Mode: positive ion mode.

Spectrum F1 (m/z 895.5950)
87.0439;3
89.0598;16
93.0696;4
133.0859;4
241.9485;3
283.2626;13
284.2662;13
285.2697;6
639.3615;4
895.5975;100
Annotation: [M+Na]+ of C44H88O16; a weak lead is CCCCCCCCCCCCCCCC(=O)OCCOCCOCCOCCOCCOCCOCCOCCOCCOCCOCCOCCOCCOCCO or something close to it. Another ion of the same compound would help confirm this. Estimated probability 0.58. It comes off at 7.8 min.
Fragment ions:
  m/z 87.0439 C4H7O2+
  m/z 89.0598 C4H9O2+
  m/z 93.0696 C7H9+
  m/z 283.2626 C18H35O2+
  m/z 895.5975 C44H88NaO16+ (precursor)

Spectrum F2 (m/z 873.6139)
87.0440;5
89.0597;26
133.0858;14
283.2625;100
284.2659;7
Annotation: [M+H]+ of C44H88O16; a weak lead is CCCCCCCCCCCCCCCC(=O)OCCOCCOCCOCCOCCOCCOCCOCCOCCOCCOCCOCCOCCOCCO or something close to it. Estimated probability 0.63. It comes off at 7.8 min.
Ranked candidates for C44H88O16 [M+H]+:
  63% CCCCCCCCCCCCCCCC(=O)OCCOCCOCCOCCOCCOCCOCCOCCOCCOCCOCCOCCOCCOCCO
  37% not listed
Fragment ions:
  m/z 87.0440 C4H7O2+
  m/z 89.0597 C4H9O2+
  m/z 283.2625 C18H35O2+

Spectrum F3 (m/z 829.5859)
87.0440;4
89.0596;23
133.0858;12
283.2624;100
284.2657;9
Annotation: [M+H]+ of C42H84O15; a weak lead is CCCCCCCCCCCCCCCC(=O)OCCOCCOCCOCCOCCOCCOCCOCCOCCOCCOCCOCCOCCO or something close to it. Estimated probability 0.66. It comes off at 7.9 min.
Ranked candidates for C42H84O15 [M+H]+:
  66% CCCCCCCCCCCCCCCC(=O)OCCOCCOCCOCCOCCOCCOCCOCCOCCOCCOCCOCCOCCO
  34% not listed
Fragment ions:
  m/z 87.0440 C4H7O2+
  m/z 89.0596 C4H9O2+
  m/z 283.2624 C18H35O2+

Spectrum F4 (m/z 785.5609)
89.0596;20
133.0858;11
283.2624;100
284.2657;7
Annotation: Likely CCCCCCCCCCCCCCCC(=O)OCCOCCOCCOCCOCCOCCOCCOCCOCCOCCOCCOCCO or a close isomer (C40H80O14, [M+H]+). Estimated probability 0.72. It comes off at 7.9 min.
Ranked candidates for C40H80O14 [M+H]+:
  72% CCCCCCCCCCCCCCCC(=O)OCCOCCOCCOCCOCCOCCOCCOCCOCCOCCOCCOCCO
  28% not listed
Fragment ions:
  m/z 89.0596 C4H9O2+
  m/z 283.2624 C18H35O2+

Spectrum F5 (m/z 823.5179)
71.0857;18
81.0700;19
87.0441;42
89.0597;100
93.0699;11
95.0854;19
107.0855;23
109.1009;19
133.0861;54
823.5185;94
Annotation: [M+K]+ of C40H80O14; a weak lead is CCCCCCCCCCCCCCCC(=O)OCCOCCOCCOCCOCCOCCOCCOCCOCCOCCOCCOCCO or something close to it. Another ion of the same compound would help confirm this. Estimated probability 0.58. It comes off at 7.9 min.
Fragment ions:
  m/z 71.0857 C5H11+
  m/z 81.0700 C6H9+
  m/z 87.0441 C4H7O2+
  m/z 89.0597 C4H9O2+
  m/z 93.0699 C7H9+
  m/z 95.0854 C7H11+
  m/z 107.0855 C8H11+
  m/z 109.1009 C8H13+
  m/z 823.5185 C40H80KO14+ (precursor)

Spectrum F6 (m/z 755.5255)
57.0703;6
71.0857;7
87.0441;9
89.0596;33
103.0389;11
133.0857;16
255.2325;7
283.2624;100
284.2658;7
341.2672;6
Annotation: Formula candidates: C37H75N2O13+ (score 0.27, explains 95%). Low-mass fragments fit 103.0389 C4H7O3+, 89.0596 C4H9O2+, 87.0441 C4H7O2+, 71.0857 C5H11+, 57.0703 C4H9+. Possible markers: 89.0596 (polyethylene glycol unit). It comes off at 7.9 min.

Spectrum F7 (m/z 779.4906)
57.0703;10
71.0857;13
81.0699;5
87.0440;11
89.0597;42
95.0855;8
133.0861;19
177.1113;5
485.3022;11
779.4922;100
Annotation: Low-mass fragments fit 95.0855 C7H11+, 89.0597 C4H9O2+, 87.0440 C4H7O2+, 81.0699 C6H9+, 71.0857 C5H11+, 57.0703 C4H9+. Possible markers: 89.0597 (polyethylene glycol unit). It comes off at 7.9 min.

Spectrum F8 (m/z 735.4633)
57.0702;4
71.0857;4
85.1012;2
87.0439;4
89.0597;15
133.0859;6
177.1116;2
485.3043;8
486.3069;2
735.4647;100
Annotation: Low-mass fragments fit 89.0597 C4H9O2+, 87.0439 C4H7O2+, 85.1012 C6H13+, 71.0857 C5H11+, 57.0702 C4H9+. Possible markers: 89.0597 (polyethylene glycol unit). It comes off at 7.9 min.

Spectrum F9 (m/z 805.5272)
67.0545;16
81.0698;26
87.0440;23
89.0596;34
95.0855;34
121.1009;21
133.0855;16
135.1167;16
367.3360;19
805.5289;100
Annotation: Tentative composition C40H78NaO14+. Another ion of the same compound would help confirm this. Estimated probability 0.59. It comes off at 7.9 min.
Fragment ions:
  m/z 67.0545 C5H7+
  m/z 81.0698 C6H9+
  m/z 87.0440 C4H7O2+
  m/z 89.0596 C4H9O2+
  m/z 95.0855 C7H11+
  m/z 121.1009 C9H13+
  m/z 135.1167 C10H15+
  m/z 367.3360 C27H43+
  m/z 805.5289 C40H78NaO14+ (precursor)

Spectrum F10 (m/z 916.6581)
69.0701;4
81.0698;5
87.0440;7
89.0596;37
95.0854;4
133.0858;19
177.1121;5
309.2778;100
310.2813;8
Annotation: Likely CCCCCCCCC=CCCCCCCCC(=O)OCCOCCOCCOCCOCCOCCOCCOCCOCCOCCOCCOCCOCCOCCO or a close isomer (C46H90O16, [M+NH4]+). Estimated probability 0.74. It comes off at 8.0 min.
Ranked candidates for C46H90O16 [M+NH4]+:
  74% CCCCCCCCC=CCCCCCCCC(=O)OCCOCCOCCOCCOCCOCCOCCOCCOCCOCCOCCOCCOCCOCCO
  26% not listed
Fragment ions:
  m/z 69.0701 C5H9+
  m/z 81.0698 C6H9+
  m/z 87.0440 C4H7O2+
  m/z 89.0596 C4H9O2+
  m/z 95.0854 C7H11+
  m/z 177.1121 C8H17O4+
  m/z 309.2778 C20H37O2+

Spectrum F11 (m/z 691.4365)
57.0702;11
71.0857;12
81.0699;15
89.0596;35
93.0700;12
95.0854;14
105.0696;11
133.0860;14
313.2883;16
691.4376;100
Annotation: Formula candidates: C34H63N2O12+ (score 0.32, explains 100%). Low-mass fragments fit 105.0696 C8H9+, 95.0854 C7H11+, 93.0700 C7H9+, 89.0596 C4H9O2+, 81.0699 C6H9+, 71.0857 C5H11+, 57.0702 C4H9+. Possible markers: 89.0596 (polyethylene glycol unit). It comes off at 8.0 min.

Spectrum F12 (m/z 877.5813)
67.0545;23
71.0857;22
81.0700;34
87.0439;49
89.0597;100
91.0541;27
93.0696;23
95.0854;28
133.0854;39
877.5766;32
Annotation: Tentative composition C44H86NaO15+. Another ion of the same compound would help confirm this. Estimated probability 0.51. It comes off at 8.0 min.
Fragment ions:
  m/z 67.0545 C5H7+
  m/z 71.0857 C5H11+
  m/z 81.0700 C6H9+
  m/z 87.0439 C4H7O2+
  m/z 89.0597 C4H9O2+
  m/z 91.0541 C7H7+
  m/z 93.0696 C7H9+
  m/z 95.0854 C7H11+
  m/z 877.5766 C44H86NaO15+ (precursor)

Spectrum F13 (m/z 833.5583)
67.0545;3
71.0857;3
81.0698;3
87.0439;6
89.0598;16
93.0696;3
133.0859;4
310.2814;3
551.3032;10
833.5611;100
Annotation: Likely formula C42H82O14 ([M+Na]+, ion C42H82NaO14+). Another ion of the same compound would help confirm this. Estimated probability 0.70. It comes off at 8.0 min.
Fragment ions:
  m/z 67.0545 C5H7+
  m/z 71.0857 C5H11+
  m/z 81.0698 C6H9+
  m/z 87.0439 C4H7O2+
  m/z 89.0598 C4H9O2+
  m/z 93.0696 C7H9+
  m/z 551.3032 C24H48NaO12+
  m/z 833.5611 C42H82NaO14+ (precursor)

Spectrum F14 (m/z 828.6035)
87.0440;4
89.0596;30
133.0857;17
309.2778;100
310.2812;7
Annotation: [M+NH4]+ of C42H82O14; a weak lead is CCCCCCCCC=CCCCCCCCC(=O)OCCOCCOCCOCCOCCOCCOCCOCCOCCOCCOCCOCCO or something close to it. Estimated probability 0.69. It comes off at 8.0 min.
Ranked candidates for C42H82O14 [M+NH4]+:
  69% CCCCCCCCC=CCCCCCCCC(=O)OCCOCCOCCOCCOCCOCCOCCOCCOCCOCCOCCOCCO
  31% not listed
Fragment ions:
  m/z 87.0440 C4H7O2+
  m/z 89.0596 C4H9O2+
  m/z 309.2778 C20H37O2+

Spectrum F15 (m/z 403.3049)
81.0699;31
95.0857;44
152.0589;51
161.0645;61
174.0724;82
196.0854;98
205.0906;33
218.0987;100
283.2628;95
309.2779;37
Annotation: Tentative composition C22H43O6+. It comes off at 8.0 min.

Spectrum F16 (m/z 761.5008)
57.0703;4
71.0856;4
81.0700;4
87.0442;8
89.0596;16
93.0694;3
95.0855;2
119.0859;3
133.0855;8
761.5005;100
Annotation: [M+Na]+ of C38H74O13; a weak lead is CCCCCCCCCCCC(=O)OCCOCCOCCOCCOCCOCCOCCOCCOCCOCCOC(=O)CCCCC or something close to it. Another ion of the same compound would help confirm this. Estimated probability 0.63. It comes off at 8.0 min.
Fragment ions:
  m/z 57.0703 C4H9+
  m/z 71.0856 C5H11+
  m/z 81.0700 C6H9+
  m/z 87.0442 C4H7O2+
  m/z 89.0596 C4H9O2+
  m/z 93.0694 C7H9+
  m/z 95.0855 C7H11+
  m/z 119.0859 C9H11+
  m/z 761.5005 C38H74NaO13+ (precursor)

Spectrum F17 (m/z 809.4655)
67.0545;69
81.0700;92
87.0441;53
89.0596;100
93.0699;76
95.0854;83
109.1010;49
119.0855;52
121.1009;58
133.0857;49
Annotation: Low-mass fragments fit 121.1009 C9H13+, 119.0855 C9H11+, 109.1010 C8H13+, 95.0854 C7H11+, 93.0699 C7H9+, 89.0596 C4H9O2+, 87.0441 C4H7O2+, 81.0700 C6H9+, 67.0545 C5H7+. Possible markers: 89.0596 (polyethylene glycol unit). It comes off at 8.0 min.

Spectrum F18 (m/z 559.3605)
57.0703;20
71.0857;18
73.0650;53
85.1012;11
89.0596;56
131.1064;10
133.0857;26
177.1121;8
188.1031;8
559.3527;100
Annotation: Low-mass fragments fit 131.1064 C7H15O2+, 89.0596 C4H9O2+, 85.1012 C6H13+, 73.0650 C4H9O+, 71.0857 C5H11+, 57.0703 C4H9+. Possible markers: 89.0596 (polyethylene glycol unit). It comes off at 8.0 min.

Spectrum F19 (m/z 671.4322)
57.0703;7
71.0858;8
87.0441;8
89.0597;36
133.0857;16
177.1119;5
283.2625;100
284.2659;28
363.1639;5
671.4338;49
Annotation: Tentative composition C34H64NaO11+. Estimated probability 0.68. It comes off at 8.0 min.
Ranked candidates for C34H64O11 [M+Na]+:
  17% CCCCCCCCC=CCCCCCCCC(=O)OCCOCCOCCOCCOCCOCCOCCOCC(=O)O (in silico)
  83% not listed
Fragment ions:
  m/z 57.0703 C4H9+
  m/z 71.0858 C5H11+
  m/z 87.0441 C4H7O2+
  m/z 89.0597 C4H9O2+
  m/z 177.1119 C8H17O4+
  m/z 283.2625 C18H35O2+
  m/z 363.1639 C16H27O9+
  m/z 671.4338 C34H64NaO11+ (precursor)

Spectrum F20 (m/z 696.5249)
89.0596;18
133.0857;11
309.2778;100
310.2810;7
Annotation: [M+NH4]+ of C36H70O11; a weak lead is CCCCCCCCC=CCCCCCCCC(=O)OCCOCCOCCOCCOCCOCCOCCOCCOCCO or something close to it. Class: Fatty Acyls. Estimated probability 0.65. It comes off at 8.1 min.
Ranked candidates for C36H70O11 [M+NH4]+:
  65% CCCCCCCCC=CCCCCCCCC(=O)OCCOCCOCCOCCOCCOCCOCCOCCOCCO
  35% not listed
Fragment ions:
  m/z 89.0596 C4H9O2+
  m/z 309.2778 C20H37O2+

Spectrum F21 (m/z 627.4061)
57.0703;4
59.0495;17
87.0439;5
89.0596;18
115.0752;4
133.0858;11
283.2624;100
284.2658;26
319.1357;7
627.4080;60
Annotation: Tentative composition C32H60NaO10+. Estimated probability 0.59. It comes off at 8.1 min.
Ranked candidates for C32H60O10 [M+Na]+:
  14% Tween 80, CCCCCCCCC=CCCCCCCCC(=O)OCCOCC(OCCO)C1OCC(OCCO)C1OCCO
  3% CCCCCCCCC=CCCCCCCCC(=O)OCCOCCOCCOCCOCCOCCOCC(=O)O (in silico)
  83% not listed
Fragment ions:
  m/z 57.0703 C4H9+
  m/z 59.0495 C3H7O+
  m/z 87.0439 C4H7O2+
  m/z 89.0596 C4H9O2+
  m/z 115.0752 C6H11O2+
  m/z 283.2624 C18H35O2+
  m/z 319.1357 C12H24NaO8+
  m/z 627.4080 C32H60NaO10+ (precursor)

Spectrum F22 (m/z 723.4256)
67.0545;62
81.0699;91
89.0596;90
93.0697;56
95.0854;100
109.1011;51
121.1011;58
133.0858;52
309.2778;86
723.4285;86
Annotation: Formula candidates: C34H63N2O14+ (score 0.29, explains 96%). Low-mass fragments fit 121.1011 C9H13+, 109.1011 C8H13+, 95.0854 C7H11+, 93.0697 C7H9+, 89.0596 C4H9O2+, 81.0699 C6H9+, 67.0545 C5H7+. Possible markers: 89.0596 (polyethylene glycol unit). It comes off at 8.1 min.

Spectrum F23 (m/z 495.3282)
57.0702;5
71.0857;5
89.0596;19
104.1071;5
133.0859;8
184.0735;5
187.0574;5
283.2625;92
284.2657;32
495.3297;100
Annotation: Likely formula C26H48O7 ([M+Na]+, ion C26H48NaO7+). Estimated probability 0.72. It comes off at 8.1 min.
Fragment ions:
  m/z 57.0702 C4H9+
  m/z 71.0857 C5H11+
  m/z 187.0574 C6H12NaO5+
  m/z 283.2625 C18H35O2+
  m/z 495.3297 C26H48NaO7+ (precursor)

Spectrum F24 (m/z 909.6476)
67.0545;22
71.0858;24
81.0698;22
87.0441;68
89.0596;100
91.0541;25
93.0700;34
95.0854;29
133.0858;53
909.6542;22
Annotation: Low-mass fragments fit 95.0854 C7H11+, 93.0700 C7H9+, 91.0541 C7H7+, 89.0596 C4H9O2+, 87.0441 C4H7O2+, 81.0698 C6H9+, 71.0858 C5H11+, 67.0545 C5H7+. Possible markers: 91.0541 (benzyl or tropylium), 89.0596 (polyethylene glycol unit). It comes off at 8.1 min.

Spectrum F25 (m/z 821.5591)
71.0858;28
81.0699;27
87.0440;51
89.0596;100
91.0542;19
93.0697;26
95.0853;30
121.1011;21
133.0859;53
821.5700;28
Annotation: Likely formula C41H82O14 ([M+Na]+, ion C41H82NaO14+). Another ion of the same compound would help confirm this. Estimated probability 0.71. It comes off at 8.1 min.
Fragment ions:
  m/z 71.0858 C5H11+
  m/z 81.0699 C6H9+
  m/z 87.0440 C4H7O2+
  m/z 89.0596 C4H9O2+
  m/z 91.0542 C7H7+
  m/z 93.0697 C7H9+
  m/z 95.0853 C7H11+
  m/z 121.1011 C9H13+

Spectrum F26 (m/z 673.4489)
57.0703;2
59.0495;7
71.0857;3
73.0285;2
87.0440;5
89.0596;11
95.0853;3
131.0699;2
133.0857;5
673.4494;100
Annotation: Tentative composition C34H66NaO11+. Another ion of the same compound would help confirm this. Estimated probability 0.70. It comes off at 8.1 min.
Fragment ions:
  m/z 57.0703 C4H9+
  m/z 59.0495 C3H7O+
  m/z 71.0857 C5H11+
  m/z 73.0285 C3H5O2+
  m/z 87.0440 C4H7O2+
  m/z 89.0596 C4H9O2+
  m/z 95.0853 C7H11+
  m/z 131.0699 C6H11O3+
  m/z 673.4494 C34H66NaO11+ (precursor)

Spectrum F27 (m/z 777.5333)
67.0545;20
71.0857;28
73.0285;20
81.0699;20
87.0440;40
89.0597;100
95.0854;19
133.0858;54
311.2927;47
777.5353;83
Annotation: Likely formula C39H78O13 ([M+Na]+, ion C39H78NaO13+). Another ion of the same compound would help confirm this. Estimated probability 0.78. It comes off at 8.1 min.
Fragment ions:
  m/z 67.0545 C5H7+
  m/z 71.0857 C5H11+
  m/z 73.0285 C3H5O2+
  m/z 81.0699 C6H9+
  m/z 87.0440 C4H7O2+
  m/z 89.0597 C4H9O2+
  m/z 95.0854 C7H11+
  m/z 777.5353 C39H78NaO13+ (precursor)

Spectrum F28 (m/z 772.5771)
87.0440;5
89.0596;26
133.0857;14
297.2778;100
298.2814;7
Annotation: Likely formula C39H78O13 ([M+NH4]+, ion C39H82NO13+). Estimated probability 0.83. It comes off at 8.1 min.
Ranked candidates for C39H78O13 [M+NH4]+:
  19% CCCCCCCCCCCCCCCCC(=O)OCCOCCOCCOCCOCCOCCOCCOCCOCCOCCOCCO (in silico)
  81% not listed
Fragment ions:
  m/z 87.0440 C4H7O2+
  m/z 89.0596 C4H9O2+
  m/z 297.2778 C19H37O2+

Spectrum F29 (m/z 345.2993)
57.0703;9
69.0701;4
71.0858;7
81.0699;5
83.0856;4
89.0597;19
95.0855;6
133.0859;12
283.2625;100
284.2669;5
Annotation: [M+H]+ of C20H40O4; a weak lead is 2-(2-hydroxyethoxy)ethyl hexadecanoate, CCCCCCCCCCCCCCCC(=O)OCCOCCO or something close to it. Class: Fatty Acyls. Estimated probability 0.53. It comes off at 8.1 min.
Ranked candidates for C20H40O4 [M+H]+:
  53% 2-(2-hydroxyethoxy)ethyl hexadecanoate, CCCCCCCCCCCCCCCC(=O)OCCOCCO
  47% not listed
Fragment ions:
  m/z 57.0703 C4H9+
  m/z 69.0701 C5H9+
  m/z 71.0858 C5H11+
  m/z 81.0699 C6H9+
  m/z 83.0856 C6H11+
  m/z 95.0855 C7H11+
  m/z 283.2625 C18H35O2+ (C2H6O2 lost)

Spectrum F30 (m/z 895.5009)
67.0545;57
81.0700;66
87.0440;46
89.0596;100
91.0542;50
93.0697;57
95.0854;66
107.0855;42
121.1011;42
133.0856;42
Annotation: Low-mass fragments fit 121.1011 C9H13+, 107.0855 C8H11+, 95.0854 C7H11+, 93.0697 C7H9+, 91.0542 C7H7+, 89.0596 C4H9O2+, 87.0440 C4H7O2+, 81.0700 C6H9+, 67.0545 C5H7+. Possible markers: 91.0542 (benzyl or tropylium), 89.0596 (polyethylene glycol unit). It comes off at 8.1 min.

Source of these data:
Source: Homo sapiens
Instrument: Q Exactive
Study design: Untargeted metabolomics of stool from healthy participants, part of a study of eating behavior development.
Extract: ethanol-water (9:1)
Clinical group: healthy
Method: C18 RP-UHPLC, Q Exactive, positive mode
Material: stool
Dataset: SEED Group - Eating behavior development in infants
Tags: Metabolomics
Repository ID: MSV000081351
